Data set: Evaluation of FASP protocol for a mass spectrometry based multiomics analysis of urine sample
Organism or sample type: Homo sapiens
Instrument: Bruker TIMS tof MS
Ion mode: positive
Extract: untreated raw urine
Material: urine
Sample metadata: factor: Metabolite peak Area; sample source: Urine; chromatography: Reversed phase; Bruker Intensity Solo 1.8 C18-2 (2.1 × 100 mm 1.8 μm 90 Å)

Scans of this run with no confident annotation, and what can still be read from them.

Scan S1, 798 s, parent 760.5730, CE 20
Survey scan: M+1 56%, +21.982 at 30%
760.5724;27[precursor]  758.5573;8  185.0744;4  184.0702;100[C5H15NO4P+]  124.9973;7[C2H6O4P+]
ID: Tentatively the lipid PC 34:1 (C42H82NO8P, [M+H]+). A better scan would help confirm this.

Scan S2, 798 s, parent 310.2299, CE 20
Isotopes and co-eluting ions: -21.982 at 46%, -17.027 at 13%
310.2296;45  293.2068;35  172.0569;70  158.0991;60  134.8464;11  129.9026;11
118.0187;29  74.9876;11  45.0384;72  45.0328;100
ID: Tentative composition C16H33NNaO3+. Another ion of the same compound would help confirm this. Much of the strong signal is not assigned to this ion.

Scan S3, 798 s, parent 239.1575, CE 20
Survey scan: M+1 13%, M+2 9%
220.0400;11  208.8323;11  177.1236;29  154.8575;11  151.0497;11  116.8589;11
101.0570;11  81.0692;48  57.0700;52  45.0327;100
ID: Small ions: 57.0700 C4H9+, 45.0327 C2H5O+.

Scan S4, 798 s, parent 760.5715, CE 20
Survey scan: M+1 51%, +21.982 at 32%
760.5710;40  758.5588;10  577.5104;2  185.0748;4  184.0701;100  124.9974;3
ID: Tentative composition C42H83NO8P+. A better scan would help confirm this.

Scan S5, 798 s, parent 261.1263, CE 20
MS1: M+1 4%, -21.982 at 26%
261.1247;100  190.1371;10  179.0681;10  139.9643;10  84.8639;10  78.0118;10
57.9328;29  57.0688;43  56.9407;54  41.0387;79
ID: Small ions: 57.0688 C4H9+, 41.0387 C3H5+.

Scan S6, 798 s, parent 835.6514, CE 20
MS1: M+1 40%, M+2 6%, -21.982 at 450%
835.6426;48  833.5729;74  653.5873;43  652.5920;64  578.5045;43  532.0963;42
508.2989;40  239.2349;39[C16H31O+]  184.0730;100  146.9783;84
ID: Tentative composition C47H93N2NaO6P+. Another ion of the same compound would help confirm this.

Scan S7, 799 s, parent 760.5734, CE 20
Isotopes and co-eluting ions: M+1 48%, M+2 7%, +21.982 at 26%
760.5745;29[precursor]  758.5575;8  185.0737;10  184.0703;100[C5H15NO4P+]  124.9974;6[C2H6O4P+]
ID: Ion C42H83NO8P+, likely [M+H]+ of C42H82NO8P; structure open. A better scan would help confirm this.

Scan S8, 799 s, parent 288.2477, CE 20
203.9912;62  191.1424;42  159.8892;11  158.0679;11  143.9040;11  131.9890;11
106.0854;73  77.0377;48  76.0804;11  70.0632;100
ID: Small ions: 70.0632 C4H8N+. Commonly read as 70.0632 (proline immonium), though other structures fit. The spectrum may be mixed.

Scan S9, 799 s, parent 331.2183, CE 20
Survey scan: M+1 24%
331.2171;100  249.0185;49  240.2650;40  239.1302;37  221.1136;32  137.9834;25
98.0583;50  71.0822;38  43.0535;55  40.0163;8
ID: Small ions: 43.0535 C3H7+, 40.0163 C2H2N+.

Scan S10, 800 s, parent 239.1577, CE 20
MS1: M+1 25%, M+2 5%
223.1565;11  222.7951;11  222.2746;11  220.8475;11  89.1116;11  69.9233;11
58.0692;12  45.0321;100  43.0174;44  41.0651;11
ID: Small ions: 45.0321 C2H5O+.

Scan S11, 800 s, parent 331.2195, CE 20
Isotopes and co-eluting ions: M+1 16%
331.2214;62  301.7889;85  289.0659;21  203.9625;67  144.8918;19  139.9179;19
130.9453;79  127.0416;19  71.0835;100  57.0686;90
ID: Small ions: 71.0835 C5H11+, 57.0686 C4H9+.

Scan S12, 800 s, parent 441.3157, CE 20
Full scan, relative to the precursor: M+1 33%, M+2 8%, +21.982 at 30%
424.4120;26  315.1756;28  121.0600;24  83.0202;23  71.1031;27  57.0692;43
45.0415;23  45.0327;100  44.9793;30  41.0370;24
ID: Small ions: 57.0692 C4H9+, 45.0327 C2H5O+, 41.0370 C3H5+.

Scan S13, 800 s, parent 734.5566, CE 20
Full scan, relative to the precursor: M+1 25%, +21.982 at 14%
734.5535;38  732.5384;12  695.6141;12  631.6127;10  318.0961;15  274.0923;12
264.2647;19[C18H34N+]  238.0670;7  186.0693;12  184.0708;100[C5H15NO4P+]
ID: Tentatively the lipid PC 32:0 (C40H80NO8P, [M+H]+).

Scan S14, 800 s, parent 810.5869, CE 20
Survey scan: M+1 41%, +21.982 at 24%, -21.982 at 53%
810.5905;14[precursor]  808.5700;8  652.5826;3  605.5344;5  604.5296;4  603.5232;5
207.9958;5  186.0756;3  185.0719;10  184.0706;100[C5H15NO4P+]
ID: Tentatively the lipid PC 38:4 (C46H84NO8P, [M+H]+). A better scan would help confirm this.

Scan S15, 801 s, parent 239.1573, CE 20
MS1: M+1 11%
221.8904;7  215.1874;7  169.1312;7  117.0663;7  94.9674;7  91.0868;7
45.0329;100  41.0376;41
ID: Small ions: 45.0329 C2H5O+, 41.0376 C3H5+. Ranked ion formulas (unconfirmed): C9H23N2O5+, score 0.18.

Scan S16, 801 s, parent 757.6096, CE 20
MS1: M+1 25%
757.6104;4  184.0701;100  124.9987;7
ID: Ion formula C43H86N2O6P+; adduct and structure open.

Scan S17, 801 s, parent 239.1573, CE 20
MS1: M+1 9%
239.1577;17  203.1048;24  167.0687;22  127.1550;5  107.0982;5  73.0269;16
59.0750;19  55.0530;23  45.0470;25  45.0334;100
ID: Small ions: 55.0530 C4H7+, 45.0334 C2H5O+.

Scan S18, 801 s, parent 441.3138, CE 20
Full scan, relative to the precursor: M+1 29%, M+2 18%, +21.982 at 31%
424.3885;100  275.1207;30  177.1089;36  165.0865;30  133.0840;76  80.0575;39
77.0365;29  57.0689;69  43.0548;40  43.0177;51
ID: Small ions: 57.0689 C4H9+, 43.0548 C3H7+, 43.0177 C2H3O+.

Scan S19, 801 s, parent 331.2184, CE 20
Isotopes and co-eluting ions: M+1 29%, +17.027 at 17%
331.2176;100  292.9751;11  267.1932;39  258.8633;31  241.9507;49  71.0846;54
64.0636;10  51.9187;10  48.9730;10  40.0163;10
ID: Small ions: 71.0846 C5H11+, 40.0163 C2H2N+.

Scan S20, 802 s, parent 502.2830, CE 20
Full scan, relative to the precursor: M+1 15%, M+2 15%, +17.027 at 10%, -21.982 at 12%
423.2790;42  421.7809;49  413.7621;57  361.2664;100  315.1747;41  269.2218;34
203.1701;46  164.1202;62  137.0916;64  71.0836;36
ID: Neutral losses: C2H8NO4P to 361.2664. Small ions: 71.0836 C5H11+.

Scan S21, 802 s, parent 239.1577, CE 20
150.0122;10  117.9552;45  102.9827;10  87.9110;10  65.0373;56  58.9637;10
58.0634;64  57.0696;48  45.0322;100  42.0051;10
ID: Small ions: 58.0634 C3H8N+, 57.0696 C4H9+, 45.0322 C2H5O+. The spectrum may be mixed.

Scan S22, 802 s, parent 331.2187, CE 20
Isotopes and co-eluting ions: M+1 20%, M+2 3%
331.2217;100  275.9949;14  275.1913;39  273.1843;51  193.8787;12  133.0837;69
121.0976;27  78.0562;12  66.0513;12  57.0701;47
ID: Small ions: 78.0562 C2H8NO2+, 57.0701 C4H9+.

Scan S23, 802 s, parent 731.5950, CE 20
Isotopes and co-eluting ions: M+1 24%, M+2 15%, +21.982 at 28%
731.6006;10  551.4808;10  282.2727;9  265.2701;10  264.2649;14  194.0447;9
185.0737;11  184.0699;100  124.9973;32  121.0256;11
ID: Tentative composition C41H84N2O6P+.

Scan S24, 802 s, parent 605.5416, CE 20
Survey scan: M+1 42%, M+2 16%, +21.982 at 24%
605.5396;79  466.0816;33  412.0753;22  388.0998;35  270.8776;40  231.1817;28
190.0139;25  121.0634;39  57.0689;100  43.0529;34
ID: Ion formula C39H73O4+; adduct and structure open. A better scan would help confirm this.

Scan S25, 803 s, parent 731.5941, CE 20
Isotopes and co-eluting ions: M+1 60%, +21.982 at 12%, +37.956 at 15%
731.5925;17  423.3190;7[C22H48O5P+]  408.2470;10[C19H39NO6P+]  366.1300;8  285.8656;11  204.0768;7[C8H15NO3P+]
184.0704;100[C5H15NO4P+]  179.0326;9  138.0524;11[C7H8NO2+]  84.0780;12
ID: Tentative composition C41H84N2O6P+.

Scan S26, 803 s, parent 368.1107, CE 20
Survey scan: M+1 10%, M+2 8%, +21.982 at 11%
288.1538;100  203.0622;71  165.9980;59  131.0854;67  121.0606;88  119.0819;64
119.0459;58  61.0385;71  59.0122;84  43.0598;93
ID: Neutral losses: SO3 to 288.1538. Small ions: 59.0122 C2H3O2+.

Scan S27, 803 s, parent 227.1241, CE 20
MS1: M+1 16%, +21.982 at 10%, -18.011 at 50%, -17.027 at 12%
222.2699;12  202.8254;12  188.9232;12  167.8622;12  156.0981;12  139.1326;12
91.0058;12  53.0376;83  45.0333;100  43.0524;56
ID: Small ions: 45.0333 C2H5O+, 43.0524 C3H7+. Ranked ion formulas (unconfirmed): C12H19O4+, score 0.16.

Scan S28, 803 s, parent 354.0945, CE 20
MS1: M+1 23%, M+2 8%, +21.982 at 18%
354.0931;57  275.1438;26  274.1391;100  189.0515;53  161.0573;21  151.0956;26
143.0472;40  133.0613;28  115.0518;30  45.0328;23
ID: Neutral losses: SO3 to 274.1391. Small ions: 45.0328 C2H5O+. Ranked ion formulas (unconfirmed): C11H20N3O8S+, score 0.13.

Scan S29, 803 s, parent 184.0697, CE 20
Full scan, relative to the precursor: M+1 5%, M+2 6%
160.1655;22  93.0807;22  66.9331;22  43.0167;100[C2H3O+]
ID: Tentative composition C7H10N3O3+. A better scan would help confirm this.
Ranked candidates: Misonidazole, COCC(O)Cn1ccnc1[N+](=O)[O-] as [M+H-H2O]+ 0.27; ethyl 2-amino-4-hydroxypyrimidine-5-carboxylate, CCOC(=O)c1cnc(N)nc1O as [M+H]+ 0.04; none of these 0.69

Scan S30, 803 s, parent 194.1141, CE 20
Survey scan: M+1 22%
165.1487;7  151.0594;80  125.0196;7  106.0632;29[C7H8N+ (C4H8O2 lost)]  53.0373;100[C4H5+]  46.0227;7
45.0321;37[C2H5O+]  43.0176;44[C2H3O+]
ID: Ion formula C11H16NO2+; adduct and structure open. A better scan would help confirm this.
Ranked candidates for C11H15NO2 [M+H]+: Ethyl 4-(dimethylamino)benzoate, CCOC(=O)c1ccc(N(C)C)cc1 0.35; methyl 4-[ethyl(methyl)amino]benzoate, CCN(C)c1ccc(C(=O)OC)cc1 0.06; none of these 0.59

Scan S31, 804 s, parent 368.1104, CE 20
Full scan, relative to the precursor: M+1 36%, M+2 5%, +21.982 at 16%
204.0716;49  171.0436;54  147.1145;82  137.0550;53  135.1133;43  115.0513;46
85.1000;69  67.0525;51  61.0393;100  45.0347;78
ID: Small ions: 85.1000 C6H13+, 45.0347 C2H5O+.

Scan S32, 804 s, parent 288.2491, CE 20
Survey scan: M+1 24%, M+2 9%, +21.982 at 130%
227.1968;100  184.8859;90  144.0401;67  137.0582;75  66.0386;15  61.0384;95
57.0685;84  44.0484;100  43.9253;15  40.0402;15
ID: Ion formula C16H34NO3+; adduct and structure open. A better scan would help confirm this. Much of the strong signal is not assigned to this ion.

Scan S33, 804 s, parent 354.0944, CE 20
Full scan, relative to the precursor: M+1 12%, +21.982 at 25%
354.0950;41[precursor]  274.1393;100[C16H20NO3+ (SO3 lost)]  189.0519;54[C11H9O3+]  171.0414;16[C11H7O2+]  161.0567;29  138.0870;18
133.0626;21[C9H9O+]  115.0524;35[C9H7+]  69.0684;17[C5H9+]  55.0167;20[C3H3O+]
ID: Ion C16H20NO6S+, likely [M+H]+ of C16H19NO6S; structure open.

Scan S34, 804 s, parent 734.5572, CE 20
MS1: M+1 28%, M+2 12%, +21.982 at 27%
734.5597;32[precursor]  732.6026;9  732.5408;19  635.5536;9[C40H75O5+ (H6NO3P lost)]  551.4857;10  418.8615;11
264.2663;26[C18H34N+]  204.0814;9[C15H10N+]  184.1021;15  184.0706;100[C5H15NO4P+]
ID: Tentatively the lipid PC 32:0 (C40H80NO8P, [M+H]+).
